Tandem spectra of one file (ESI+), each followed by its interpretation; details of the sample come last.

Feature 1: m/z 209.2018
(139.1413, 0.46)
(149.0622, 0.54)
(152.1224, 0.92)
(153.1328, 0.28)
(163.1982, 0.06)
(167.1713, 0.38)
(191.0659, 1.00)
Ion formula probably C13H25N2+. A better scan would help confirm this. Retention time: 23.9 min.

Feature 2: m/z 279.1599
(149.0240, 1.00) [C8H5O3+]
(279.1565, 0.06)
C16H23O4+; most likely C16H22O4 as [M+H]+. No structure assigned. Likely class: Benzene and substituted derivatives. Retention time: 23.0 min.
Possible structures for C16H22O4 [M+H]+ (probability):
- Dibutyl phthalate, CCCCOC(=O)c1ccccc1C(=O)OCCCC, p=30%
- Octyl hydrogen phthalate, CCCCCCCCOC(=O)c1ccccc1C(=O)O, p=7%
- Diisobutyl phthalate, CC(C)COC(=O)c1ccccc1C(=O)OCC(C)C, p=6%
- something else, p=57%

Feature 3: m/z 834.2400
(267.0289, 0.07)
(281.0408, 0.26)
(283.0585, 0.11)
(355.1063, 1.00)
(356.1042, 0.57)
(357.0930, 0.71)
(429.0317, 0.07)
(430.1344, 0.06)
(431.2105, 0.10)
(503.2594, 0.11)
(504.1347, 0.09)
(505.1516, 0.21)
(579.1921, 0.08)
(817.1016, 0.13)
Likely siloxane background ion. A better scan would help confirm this. Retention time: 23.4 min.

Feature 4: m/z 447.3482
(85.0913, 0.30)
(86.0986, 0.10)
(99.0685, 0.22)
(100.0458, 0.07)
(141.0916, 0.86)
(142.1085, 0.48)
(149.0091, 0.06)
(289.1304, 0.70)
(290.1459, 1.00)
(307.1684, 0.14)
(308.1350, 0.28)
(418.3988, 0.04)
Ion formula probably C28H47O4+. Some main peaks are unassigned, so the spectrum may be mixed. Retention time: 23.3 min.

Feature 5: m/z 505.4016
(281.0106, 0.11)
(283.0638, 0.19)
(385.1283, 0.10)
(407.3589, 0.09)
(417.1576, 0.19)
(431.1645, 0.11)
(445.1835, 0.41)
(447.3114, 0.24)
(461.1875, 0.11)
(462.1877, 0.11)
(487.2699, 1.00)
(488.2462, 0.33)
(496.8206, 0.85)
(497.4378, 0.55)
Ion formula probably C30H53N2O4+. A better scan would help confirm this. Retention time: 22.7 min.

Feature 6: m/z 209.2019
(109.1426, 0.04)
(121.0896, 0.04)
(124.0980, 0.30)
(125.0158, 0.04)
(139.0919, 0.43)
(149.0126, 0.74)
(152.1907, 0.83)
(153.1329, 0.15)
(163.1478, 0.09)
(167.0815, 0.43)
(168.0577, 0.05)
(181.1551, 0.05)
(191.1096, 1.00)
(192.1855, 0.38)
Composition C13H25N2+; not identified further. A better scan would help confirm this. Retention time: 23.5 min.

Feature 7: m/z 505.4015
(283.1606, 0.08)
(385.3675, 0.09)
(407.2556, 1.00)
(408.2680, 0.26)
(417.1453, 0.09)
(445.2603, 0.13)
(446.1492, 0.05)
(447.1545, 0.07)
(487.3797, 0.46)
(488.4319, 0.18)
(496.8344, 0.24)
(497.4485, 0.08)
Ion formula probably C30H53N2O4+. A better scan would help confirm this. Some main peaks are unassigned, so the spectrum may be mixed. Retention time: 23.5 min.

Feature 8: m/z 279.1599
(149.0240, 1.00) [C8H5O3+]
(279.1589, 0.05) [C16H23O4+ (precursor)]
C16H23O4+; most likely C16H22O4 as [M+H]+. No structure assigned. Likely class: Benzene and substituted derivatives. Retention time: 23.4 min.
Possible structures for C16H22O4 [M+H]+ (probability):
- Dibutyl phthalate, CCCCOC(=O)c1ccccc1C(=O)OCCCC, p=30%
- Octyl hydrogen phthalate, CCCCCCCCOC(=O)c1ccccc1C(=O)O, p=7%
- Diisobutyl phthalate, CC(C)COC(=O)c1ccccc1C(=O)OCC(C)C, p=7%
- something else, p=56%

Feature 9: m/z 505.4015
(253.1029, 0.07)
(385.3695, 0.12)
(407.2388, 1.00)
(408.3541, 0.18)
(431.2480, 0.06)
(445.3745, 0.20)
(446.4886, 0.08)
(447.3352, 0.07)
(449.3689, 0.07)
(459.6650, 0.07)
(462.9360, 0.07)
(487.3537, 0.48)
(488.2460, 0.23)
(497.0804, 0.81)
Ion formula probably C30H53N2O4+. A better scan would help confirm this. Retention time: 23.3 min.

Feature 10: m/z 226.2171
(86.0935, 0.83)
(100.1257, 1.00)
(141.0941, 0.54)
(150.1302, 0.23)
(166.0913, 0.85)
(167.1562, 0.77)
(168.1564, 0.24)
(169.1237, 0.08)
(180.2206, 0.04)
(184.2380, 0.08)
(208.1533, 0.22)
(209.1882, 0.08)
Ion formula probably C14H28NO+. A better scan would help confirm this. Retention time: 22.9 min.

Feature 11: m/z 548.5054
(107.0494, 1.00) [C7H7O+]
(149.0604, 0.74) [C9H9O2+]
(163.1124, 0.14) [C11H15O+]
(167.0710, 0.11) [C9H11O3+]
Likely Irganox 1076, CCCCCCCCCCCCCCCCCCOC(=O)CCc1cc(C(C)(C)C)c(O)c(C(C)(C)C)c1 or a close isomer (C35H62O3, [M+NH4]+). Likely class: Fatty Acyls. Retention time: 23.2 min.
Possible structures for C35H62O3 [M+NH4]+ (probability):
- Irganox 1076, CCCCCCCCCCCCCCCCCCOC(=O)CCc1cc(C(C)(C)C)c(O)c(C(C)(C)C)c1, p=82%
- something else, p=18%

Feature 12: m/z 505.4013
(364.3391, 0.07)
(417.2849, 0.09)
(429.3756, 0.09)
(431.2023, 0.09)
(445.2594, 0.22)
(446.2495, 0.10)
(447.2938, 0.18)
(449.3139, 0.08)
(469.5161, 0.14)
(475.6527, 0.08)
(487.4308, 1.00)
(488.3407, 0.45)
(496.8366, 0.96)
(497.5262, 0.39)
Ion formula probably C30H53N2O4+. A better scan would help confirm this. Retention time: 23.1 min.

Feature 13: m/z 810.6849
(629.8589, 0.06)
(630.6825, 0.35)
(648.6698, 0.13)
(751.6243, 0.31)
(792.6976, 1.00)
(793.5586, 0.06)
Ion formula probably C48H92NO8+. A better scan would help confirm this. Some main peaks are unassigned, so the spectrum may be mixed. Retention time: 23.3 min.

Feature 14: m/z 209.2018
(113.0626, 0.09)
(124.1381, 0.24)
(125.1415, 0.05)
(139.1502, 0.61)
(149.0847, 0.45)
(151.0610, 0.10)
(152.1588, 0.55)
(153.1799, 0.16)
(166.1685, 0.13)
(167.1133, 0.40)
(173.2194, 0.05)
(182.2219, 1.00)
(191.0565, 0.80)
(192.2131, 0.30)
Composition C13H25N2+; not identified further. A better scan would help confirm this. Retention time: 22.8 min.

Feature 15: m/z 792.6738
(252.2700, 0.12) [C17H34N+]
(264.2698, 1.00) [C18H34N+]
(265.2732, 0.09)
(282.2807, 0.12) [C18H36NO+]
(614.6269, 0.04) [C42H80NO+]
Likely the lipid HexCer 42:2;O2 (C48H91NO8, [M+H-H2O]+). Retention time: 23.2 min.

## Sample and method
MS platform: LTQ Velos ETD
Method: LC-MS/MS lipidomics, positive mode
Run type: pooled QC
Title: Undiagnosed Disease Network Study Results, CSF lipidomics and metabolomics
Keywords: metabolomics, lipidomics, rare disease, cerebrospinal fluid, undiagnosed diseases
